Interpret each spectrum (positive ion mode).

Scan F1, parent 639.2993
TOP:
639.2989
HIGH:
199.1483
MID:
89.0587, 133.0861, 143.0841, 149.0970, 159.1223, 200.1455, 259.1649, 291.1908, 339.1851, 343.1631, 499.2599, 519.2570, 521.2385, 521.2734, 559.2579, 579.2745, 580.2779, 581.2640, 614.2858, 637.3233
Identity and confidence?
Mass differences fit C2H4O2 to 579.2745. Ion formula probably C30H48NaO13+. A better scan would help confirm this. tR 5.3 min.

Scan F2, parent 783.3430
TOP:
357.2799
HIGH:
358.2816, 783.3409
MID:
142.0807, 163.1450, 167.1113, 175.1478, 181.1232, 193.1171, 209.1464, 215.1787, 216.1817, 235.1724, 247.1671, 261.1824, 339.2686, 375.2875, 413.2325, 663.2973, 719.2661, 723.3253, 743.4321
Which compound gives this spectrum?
Ion formula probably C36H56NaO17+. A better scan would help confirm this. tR 5.4 min.

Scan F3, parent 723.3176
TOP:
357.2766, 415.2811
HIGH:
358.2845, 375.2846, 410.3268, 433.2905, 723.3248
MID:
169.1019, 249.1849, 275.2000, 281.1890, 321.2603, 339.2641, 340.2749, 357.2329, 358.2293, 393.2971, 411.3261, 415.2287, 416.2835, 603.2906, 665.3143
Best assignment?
Ion formula probably C34H52NaO15+. A better scan would help confirm this. Estimated probability 0.74. tR 5.4 min.

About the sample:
Species: Homo sapiens
Instrument: maXis
Study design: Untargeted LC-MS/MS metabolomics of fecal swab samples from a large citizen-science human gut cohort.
Clinical group: unhealthy (not otherwise specified)
Extract: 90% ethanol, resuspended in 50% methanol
Material: feces
Project: AmericanGut3K dataset
